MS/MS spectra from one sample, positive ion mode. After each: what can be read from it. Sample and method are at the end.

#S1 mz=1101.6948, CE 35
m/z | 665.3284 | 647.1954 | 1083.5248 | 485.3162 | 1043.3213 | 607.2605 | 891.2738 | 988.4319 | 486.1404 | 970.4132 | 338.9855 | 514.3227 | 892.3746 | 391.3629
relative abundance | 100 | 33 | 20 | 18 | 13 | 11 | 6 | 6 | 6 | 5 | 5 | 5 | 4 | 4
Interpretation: Tentatively Aureobasidin A, CCC(C)C1NC(=O)C2CCCN2C(=O)C(Cc2ccccc2)N(C)C(=O)C(Cc2ccccc2)NC(=O)C(C(C)C)N(C)C(=O)C(C(C)CC)OC(=O)C(C(C)(C)O)N(C)C(=O)C(CC(C)C)NC(=O)C(C(C)C)N(C)C1=O or a related isomer (C60H92N8O11, [M+H]+). (p = 0.56). Elutes at 1276 s.
Candidates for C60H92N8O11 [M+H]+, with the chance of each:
Aureobasidin A, CCC(C)C1NC(=O)C2CCCN2C(=O)C(Cc2ccccc2)N(C)C(=O)C(Cc2ccccc2)NC(=O)C(C(C)C)N(C)C(=O)C(C(C)CC)OC(=O)C(C(C)(C)O)N(C)C(=O)C(CC(C)C)NC(=O)C(C(C)C)N(C)C1=O, p=0.56
CCC(C)C1OC(=O)C(C(C)(C)O)N(C)C(=O)C(CC(C)C)NC(=O)C(C(C)C)N(C)C(=O)C(CC(C)C)NC(=O)C2CCCN2C(=O)C(Cc2ccccc2)N(C)C(=O)C(Cc2ccccc2)NC(=O)C(C(C)C)N(C)C1=O, p=0.13
CCC(C)C1NC(=O)C2CCCN2C(=O)C(Cc2ccccc2)N(C)C(=O)C(Cc2ccccc2)NC(=O)C(C(C)C)N(C)C(=O)C(C(C)CC)OC(=O)C(C(O)CC)N(C)C(=O)C(CC(C)C)NC(=O)C(C(C)C)N(C)C1=O, p=0.04
CCC(C)C1NC(=O)C2CCCN2C(=O)C(Cc2ccccc2)N(C)C(=O)C(Cc2ccccc2)NC(=O)C(C(C)C)N(C)C(=O)C(C(C)CC)OC(=O)C(C(C)CO)N(C)C(=O)C(CC(C)C)NC(=O)C(C(C)C)N(C)C1=O, p=0.03
other, p=0.24
Assigned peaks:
647.1954 C32H31N4O11+

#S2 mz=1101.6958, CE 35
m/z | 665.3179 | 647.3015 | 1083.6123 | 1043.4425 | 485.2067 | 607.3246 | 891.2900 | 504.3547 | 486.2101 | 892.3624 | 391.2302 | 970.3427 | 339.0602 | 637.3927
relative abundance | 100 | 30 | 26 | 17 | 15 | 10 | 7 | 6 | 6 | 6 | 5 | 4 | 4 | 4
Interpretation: Tentatively Aureobasidin A, CCC(C)C1NC(=O)C2CCCN2C(=O)C(Cc2ccccc2)N(C)C(=O)C(Cc2ccccc2)NC(=O)C(C(C)C)N(C)C(=O)C(C(C)CC)OC(=O)C(C(C)(C)O)N(C)C(=O)C(CC(C)C)NC(=O)C(C(C)C)N(C)C1=O or a related isomer (C60H92N8O11, [M+H]+). A better scan would help confirm this. (p = 0.52). Elutes at 1279 s.
Candidates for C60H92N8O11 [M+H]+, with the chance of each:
Aureobasidin A, CCC(C)C1NC(=O)C2CCCN2C(=O)C(Cc2ccccc2)N(C)C(=O)C(Cc2ccccc2)NC(=O)C(C(C)C)N(C)C(=O)C(C(C)CC)OC(=O)C(C(C)(C)O)N(C)C(=O)C(CC(C)C)NC(=O)C(C(C)C)N(C)C1=O, p=0.52
CCC(C)C1OC(=O)C(C(C)(C)O)N(C)C(=O)C(CC(C)C)NC(=O)C(C(C)C)N(C)C(=O)C(CC(C)C)NC(=O)C2CCCN2C(=O)C(Cc2ccccc2)N(C)C(=O)C(Cc2ccccc2)NC(=O)C(C(C)C)N(C)C1=O, p=0.11
CCC(C)C1NC(=O)C2CCCN2C(=O)C(Cc2ccccc2)N(C)C(=O)C(Cc2ccccc2)NC(=O)C(C(C)C)N(C)C(=O)C(C(C)CC)OC(=O)C(C(O)CC)N(C)C(=O)C(CC(C)C)NC(=O)C(C(C)C)N(C)C1=O, p=0.03
CCC(C)C1NC(=O)C2CCCN2C(=O)C(Cc2ccccc2)N(C)C(=O)C(Cc2ccccc2)NC(=O)C(C(C)C)N(C)C(=O)C(C(C)CC)OC(=O)C(C(C)CO)N(C)C(=O)C(CC(C)C)NC(=O)C(C(C)C)N(C)C1=O, p=0.03
other, p=0.31

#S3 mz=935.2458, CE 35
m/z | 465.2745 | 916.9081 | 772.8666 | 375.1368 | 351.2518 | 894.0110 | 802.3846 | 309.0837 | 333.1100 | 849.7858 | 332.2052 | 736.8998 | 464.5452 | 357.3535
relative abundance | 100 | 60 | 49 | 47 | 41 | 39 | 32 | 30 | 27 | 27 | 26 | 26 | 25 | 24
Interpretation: Best ion formula, uncertain: C42H47O24+. A better scan would help confirm this. Some main peaks are unassigned, so the spectrum may be mixed. Elutes at 1281 s.

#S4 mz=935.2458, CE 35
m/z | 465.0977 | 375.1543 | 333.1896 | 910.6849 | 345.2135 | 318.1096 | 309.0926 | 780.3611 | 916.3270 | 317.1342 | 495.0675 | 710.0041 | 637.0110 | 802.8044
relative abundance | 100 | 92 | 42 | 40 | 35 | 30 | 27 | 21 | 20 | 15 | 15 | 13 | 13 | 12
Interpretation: Best ion formula, uncertain: C42H47O24+. (p = 0.76). Elutes at 1282 s.
Candidates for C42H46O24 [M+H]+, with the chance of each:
COc1cc(C=CC(=O)OCC2OC(OC3C(Oc4c(-c5ccc(O)c(O)c5)oc5cc(OC6OC(CO)C(O)C(O)C6O)cc(O)c5c4=O)OCC(O)C3O)C(O)C(O)C2O)ccc1O, p=0.06
COc1cc(C=CC(=O)OC2C(OC3C(Oc4c(-c5ccc(O)c(O)c5)oc5cc(OC6OC(CO)C(O)C(O)C6O)cc(O)c5c4=O)OC(CO)C(O)C3O)OCC(O)C2O)ccc1O, p=0.04
O=C(C=Cc1ccc(O)cc1)OC1C(OC2C(Oc3c(-c4ccc(O)c(O)c4)oc4cc(OC5OC(CO)C(O)C(O)C5O)cc(O)c4c3=O)OC(CO)C(O)C2O)OC(CO)C(O)C1O, p=0.04
other, p=0.86
Assigned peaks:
637.0110 C21H17O23+
465.0977 C28H17O7+
333.1896 C16H29O7+
317.1342 C25H17+
309.0926 C22H13O2+

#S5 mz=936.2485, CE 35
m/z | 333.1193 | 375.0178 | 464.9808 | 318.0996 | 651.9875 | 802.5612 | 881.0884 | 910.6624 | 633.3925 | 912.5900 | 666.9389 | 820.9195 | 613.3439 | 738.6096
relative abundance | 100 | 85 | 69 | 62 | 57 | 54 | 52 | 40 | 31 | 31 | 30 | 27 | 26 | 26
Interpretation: Best ion formula, uncertain: C42H47O24+. The selected precursor is its M+1 isotope peak. Elutes at 1283 s.

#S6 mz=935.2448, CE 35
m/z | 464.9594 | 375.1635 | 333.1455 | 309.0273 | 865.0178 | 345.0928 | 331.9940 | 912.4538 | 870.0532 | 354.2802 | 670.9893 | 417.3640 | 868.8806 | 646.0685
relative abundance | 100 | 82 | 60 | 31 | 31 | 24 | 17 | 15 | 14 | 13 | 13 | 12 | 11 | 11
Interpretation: Best ion formula, uncertain: C42H47O24+. A better scan would help confirm this. (p = 0.74). Elutes at 1284 s.
Assigned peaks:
375.1635 C17H27O9+
345.0928 C25H13O2+
333.1455 C22H21O3+
309.0273 C6H13O14+

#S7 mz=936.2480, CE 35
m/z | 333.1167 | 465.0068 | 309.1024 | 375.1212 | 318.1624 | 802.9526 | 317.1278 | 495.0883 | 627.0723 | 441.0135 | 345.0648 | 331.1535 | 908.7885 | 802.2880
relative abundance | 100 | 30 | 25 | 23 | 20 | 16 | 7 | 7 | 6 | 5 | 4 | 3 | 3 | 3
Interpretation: Best ion formula, uncertain: C42H47O24+. The selected precursor is its M+1 isotope peak. (p = 0.74). Elutes at 1284 s.

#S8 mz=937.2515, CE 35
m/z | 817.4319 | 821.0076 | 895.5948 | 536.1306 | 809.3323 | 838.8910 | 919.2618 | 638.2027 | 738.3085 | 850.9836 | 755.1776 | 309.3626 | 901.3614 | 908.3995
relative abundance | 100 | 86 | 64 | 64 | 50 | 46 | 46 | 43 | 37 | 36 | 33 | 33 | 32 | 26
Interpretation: Best ion formula, uncertain: C42H47O24+. The selected precursor is its M+2 isotope peak. Elutes at 1285 s.

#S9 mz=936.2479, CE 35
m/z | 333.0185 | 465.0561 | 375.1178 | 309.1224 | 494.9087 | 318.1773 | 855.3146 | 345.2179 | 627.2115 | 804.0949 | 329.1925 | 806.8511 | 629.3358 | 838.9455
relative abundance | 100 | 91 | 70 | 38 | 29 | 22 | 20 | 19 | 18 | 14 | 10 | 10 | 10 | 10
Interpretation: Best ion formula, uncertain: C42H47O24+. The selected precursor is its M+1 isotope peak. (p = 0.74). Elutes at 1287 s.

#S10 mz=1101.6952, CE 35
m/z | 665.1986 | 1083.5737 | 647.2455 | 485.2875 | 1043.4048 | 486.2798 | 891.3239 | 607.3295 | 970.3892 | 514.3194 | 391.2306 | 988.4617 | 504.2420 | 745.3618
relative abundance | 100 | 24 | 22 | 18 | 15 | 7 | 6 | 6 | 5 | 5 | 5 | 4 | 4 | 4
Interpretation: Tentatively Aureobasidin A, CCC(C)C1NC(=O)C2CCCN2C(=O)C(Cc2ccccc2)N(C)C(=O)C(Cc2ccccc2)NC(=O)C(C(C)C)N(C)C(=O)C(C(C)CC)OC(=O)C(C(C)(C)O)N(C)C(=O)C(CC(C)C)NC(=O)C(C(C)C)N(C)C1=O or a related isomer (C60H92N8O11, [M+H]+). (p = 0.56). Elutes at 1288 s.
Candidates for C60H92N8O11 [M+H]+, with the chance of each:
Aureobasidin A, CCC(C)C1NC(=O)C2CCCN2C(=O)C(Cc2ccccc2)N(C)C(=O)C(Cc2ccccc2)NC(=O)C(C(C)C)N(C)C(=O)C(C(C)CC)OC(=O)C(C(C)(C)O)N(C)C(=O)C(CC(C)C)NC(=O)C(C(C)C)N(C)C1=O, p=0.56
other, p=0.44
Assigned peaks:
665.1986 C29H29N8O11+

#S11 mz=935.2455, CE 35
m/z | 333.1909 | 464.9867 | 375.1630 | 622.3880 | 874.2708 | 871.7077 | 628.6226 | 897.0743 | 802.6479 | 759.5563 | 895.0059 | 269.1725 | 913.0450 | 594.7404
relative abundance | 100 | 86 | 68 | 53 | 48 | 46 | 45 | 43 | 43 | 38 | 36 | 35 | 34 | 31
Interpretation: Best ion formula, uncertain: C42H47O24+. A better scan would help confirm this. Some main peaks are unassigned, so the spectrum may be mixed. Elutes at 1288 s.

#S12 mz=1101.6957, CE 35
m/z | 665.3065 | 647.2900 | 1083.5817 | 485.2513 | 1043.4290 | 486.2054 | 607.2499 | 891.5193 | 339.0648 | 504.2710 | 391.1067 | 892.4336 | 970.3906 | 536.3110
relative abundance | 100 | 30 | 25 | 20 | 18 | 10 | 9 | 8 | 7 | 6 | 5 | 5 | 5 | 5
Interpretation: Tentatively Aureobasidin A, CCC(C)C1NC(=O)C2CCCN2C(=O)C(Cc2ccccc2)N(C)C(=O)C(Cc2ccccc2)NC(=O)C(C(C)C)N(C)C(=O)C(C(C)CC)OC(=O)C(C(C)(C)O)N(C)C(=O)C(CC(C)C)NC(=O)C(C(C)C)N(C)C1=O or a related isomer (C60H92N8O11, [M+H]+). (p = 0.56). Elutes at 1290 s.
Candidates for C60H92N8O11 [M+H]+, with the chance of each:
Aureobasidin A, CCC(C)C1NC(=O)C2CCCN2C(=O)C(Cc2ccccc2)N(C)C(=O)C(Cc2ccccc2)NC(=O)C(C(C)C)N(C)C(=O)C(C(C)CC)OC(=O)C(C(C)(C)O)N(C)C(=O)C(CC(C)C)NC(=O)C(C(C)C)N(C)C1=O, p=0.56
other, p=0.44

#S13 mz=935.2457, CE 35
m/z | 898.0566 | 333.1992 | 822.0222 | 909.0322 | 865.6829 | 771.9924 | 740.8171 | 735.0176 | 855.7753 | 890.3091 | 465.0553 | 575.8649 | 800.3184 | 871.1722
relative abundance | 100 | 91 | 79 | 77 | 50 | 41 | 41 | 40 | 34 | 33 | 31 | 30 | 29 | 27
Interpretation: Best ion formula, uncertain: C42H47O24+. A better scan would help confirm this. Some main peaks are unassigned, so the spectrum may be mixed. Elutes at 1290 s.

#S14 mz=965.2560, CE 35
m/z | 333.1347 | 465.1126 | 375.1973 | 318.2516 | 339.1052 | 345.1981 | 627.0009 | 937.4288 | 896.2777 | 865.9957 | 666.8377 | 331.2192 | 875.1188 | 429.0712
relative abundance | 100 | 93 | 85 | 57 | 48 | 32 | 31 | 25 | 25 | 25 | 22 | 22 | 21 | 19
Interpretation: Best ion formula, uncertain: C43H49O25+. (p = 0.57). Elutes at 1292 s.
Assigned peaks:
627.0009 C19H15O24+
375.1973 C25H27O3+
339.1052 C16H19O8+
333.1347 C18H21O6+

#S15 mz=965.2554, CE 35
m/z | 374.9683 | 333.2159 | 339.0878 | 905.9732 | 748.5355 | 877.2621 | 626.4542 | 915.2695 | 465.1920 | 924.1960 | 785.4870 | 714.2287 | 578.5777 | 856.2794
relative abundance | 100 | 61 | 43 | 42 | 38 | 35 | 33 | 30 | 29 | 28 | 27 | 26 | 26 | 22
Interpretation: Best ion formula, uncertain: C43H49O25+. A better scan would help confirm this. Some main peaks are unassigned, so the spectrum may be mixed. Elutes at 1310 s.

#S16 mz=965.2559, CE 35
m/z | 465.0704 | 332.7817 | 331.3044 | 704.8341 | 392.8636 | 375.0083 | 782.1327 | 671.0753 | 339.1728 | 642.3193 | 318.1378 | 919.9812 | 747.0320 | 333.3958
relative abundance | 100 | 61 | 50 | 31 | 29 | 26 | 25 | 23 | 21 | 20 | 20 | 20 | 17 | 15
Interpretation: Best ion formula, uncertain: C43H49O25+. A better scan would help confirm this. Elutes at 1311 s.

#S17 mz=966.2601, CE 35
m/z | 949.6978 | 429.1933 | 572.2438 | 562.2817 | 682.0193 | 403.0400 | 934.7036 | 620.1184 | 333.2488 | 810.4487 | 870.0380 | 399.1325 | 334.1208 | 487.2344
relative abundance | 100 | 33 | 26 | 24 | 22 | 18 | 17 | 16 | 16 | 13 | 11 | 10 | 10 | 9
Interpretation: Best ion formula, uncertain: C43H49O25+. The selected precursor is its M+1 isotope peak. Elutes at 1311 s.

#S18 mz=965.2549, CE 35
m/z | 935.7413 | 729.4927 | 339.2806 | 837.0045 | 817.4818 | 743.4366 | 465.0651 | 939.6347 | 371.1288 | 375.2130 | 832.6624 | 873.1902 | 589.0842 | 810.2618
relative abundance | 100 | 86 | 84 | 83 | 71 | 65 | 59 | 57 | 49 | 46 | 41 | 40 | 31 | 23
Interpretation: Best ion formula, uncertain: C43H49O25+. A better scan would help confirm this. Some main peaks are unassigned, so the spectrum may be mixed. Elutes at 1313 s.

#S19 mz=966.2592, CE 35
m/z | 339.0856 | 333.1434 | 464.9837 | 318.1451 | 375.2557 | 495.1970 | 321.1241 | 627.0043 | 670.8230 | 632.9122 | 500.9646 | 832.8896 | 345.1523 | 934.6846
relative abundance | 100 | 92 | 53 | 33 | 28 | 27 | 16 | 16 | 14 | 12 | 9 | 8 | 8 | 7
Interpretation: Best ion formula, uncertain: C43H49O25+. The selected precursor is its M+1 isotope peak. (p = 0.72). Elutes at 1314 s.

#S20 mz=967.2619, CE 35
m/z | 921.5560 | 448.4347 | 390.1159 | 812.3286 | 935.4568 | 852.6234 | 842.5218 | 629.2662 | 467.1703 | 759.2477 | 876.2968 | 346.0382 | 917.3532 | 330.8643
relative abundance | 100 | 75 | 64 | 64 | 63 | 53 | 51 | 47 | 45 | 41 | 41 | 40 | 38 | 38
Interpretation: Best ion formula, uncertain: C43H49O25+. The selected precursor is its M+2 isotope peak. Elutes at 1314 s.

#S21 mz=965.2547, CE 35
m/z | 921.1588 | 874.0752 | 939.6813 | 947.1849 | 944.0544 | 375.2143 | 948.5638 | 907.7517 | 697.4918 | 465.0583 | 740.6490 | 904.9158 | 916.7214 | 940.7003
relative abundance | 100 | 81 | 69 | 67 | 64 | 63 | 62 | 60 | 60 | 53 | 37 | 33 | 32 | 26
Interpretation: Best ion formula, uncertain: C43H49O25+. A better scan would help confirm this. Some main peaks are unassigned, so the spectrum may be mixed. Elutes at 1315 s.

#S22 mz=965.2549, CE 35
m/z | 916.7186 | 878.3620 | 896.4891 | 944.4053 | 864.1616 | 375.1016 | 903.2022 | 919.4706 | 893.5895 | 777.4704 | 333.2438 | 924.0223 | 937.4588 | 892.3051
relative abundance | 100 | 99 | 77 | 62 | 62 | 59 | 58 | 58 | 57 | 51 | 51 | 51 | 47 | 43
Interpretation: Best ion formula, uncertain: C43H49O25+. A better scan would help confirm this. Some main peaks are unassigned, so the spectrum may be mixed. Elutes at 1317 s.

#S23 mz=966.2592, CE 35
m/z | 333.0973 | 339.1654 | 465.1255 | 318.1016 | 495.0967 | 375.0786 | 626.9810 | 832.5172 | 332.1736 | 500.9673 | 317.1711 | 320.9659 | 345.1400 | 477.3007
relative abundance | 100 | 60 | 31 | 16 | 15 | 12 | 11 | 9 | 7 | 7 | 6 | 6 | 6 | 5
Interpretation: Best ion formula, uncertain: C43H49O25+. The selected precursor is its M+1 isotope peak. (p = 0.72). Elutes at 1318 s.

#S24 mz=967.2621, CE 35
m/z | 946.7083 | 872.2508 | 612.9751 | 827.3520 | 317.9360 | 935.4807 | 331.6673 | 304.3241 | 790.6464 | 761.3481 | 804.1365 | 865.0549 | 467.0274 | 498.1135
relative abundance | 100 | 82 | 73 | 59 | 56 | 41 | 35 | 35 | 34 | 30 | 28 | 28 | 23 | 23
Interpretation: Best ion formula, uncertain: C43H49O25+. The selected precursor is its M+2 isotope peak. Elutes at 1318 s.

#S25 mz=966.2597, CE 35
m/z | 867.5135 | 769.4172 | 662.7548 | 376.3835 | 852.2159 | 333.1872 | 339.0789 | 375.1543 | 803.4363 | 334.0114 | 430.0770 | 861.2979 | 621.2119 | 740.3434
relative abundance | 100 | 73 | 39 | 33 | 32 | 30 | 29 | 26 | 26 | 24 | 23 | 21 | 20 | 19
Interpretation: Best ion formula, uncertain: C43H49O25+. The selected precursor is its M+1 isotope peak. Elutes at 1320 s.

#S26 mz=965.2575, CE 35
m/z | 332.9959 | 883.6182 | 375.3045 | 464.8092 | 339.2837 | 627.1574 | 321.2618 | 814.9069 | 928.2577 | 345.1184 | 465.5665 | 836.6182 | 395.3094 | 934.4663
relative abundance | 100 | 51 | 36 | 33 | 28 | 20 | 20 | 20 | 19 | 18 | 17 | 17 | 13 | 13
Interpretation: Best ion formula, uncertain: C43H49O25+. A better scan would help confirm this. Some main peaks are unassigned, so the spectrum may be mixed. Elutes at 1321 s.

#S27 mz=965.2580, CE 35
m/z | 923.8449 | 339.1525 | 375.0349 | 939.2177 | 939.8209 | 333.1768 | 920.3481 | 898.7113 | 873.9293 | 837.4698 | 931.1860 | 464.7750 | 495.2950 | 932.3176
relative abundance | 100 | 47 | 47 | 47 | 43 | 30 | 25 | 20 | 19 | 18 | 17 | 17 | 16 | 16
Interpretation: Best ion formula, uncertain: C43H49O25+. A better scan would help confirm this. Some main peaks are unassigned, so the spectrum may be mixed. Elutes at 1324 s.

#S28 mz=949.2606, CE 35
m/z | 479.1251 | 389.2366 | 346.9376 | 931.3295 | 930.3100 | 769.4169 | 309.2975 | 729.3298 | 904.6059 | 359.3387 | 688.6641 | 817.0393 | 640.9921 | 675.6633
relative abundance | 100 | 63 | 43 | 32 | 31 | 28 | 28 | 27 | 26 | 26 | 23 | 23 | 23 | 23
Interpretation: Best ion formula, uncertain: C43H49O24+. Some main peaks are unassigned, so the spectrum may be mixed. Elutes at 1338 s.

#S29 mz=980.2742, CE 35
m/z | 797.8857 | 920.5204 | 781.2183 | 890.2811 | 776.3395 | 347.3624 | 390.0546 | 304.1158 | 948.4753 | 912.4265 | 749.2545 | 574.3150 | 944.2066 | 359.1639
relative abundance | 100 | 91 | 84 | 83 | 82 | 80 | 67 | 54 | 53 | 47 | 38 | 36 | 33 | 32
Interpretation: Best ion formula, uncertain: C44H51O25+. The selected precursor is its M+1 isotope peak. Elutes at 1345 s.

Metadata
Organism listed for the study: Spinacia oleracea
Instrument: LTQ-FT (Thermo Fisher Scientific)
Sample metadata: treatment: no film; organism: Spinacia oleracea; tissue: leaf; cultivar: Wasesaradaakari
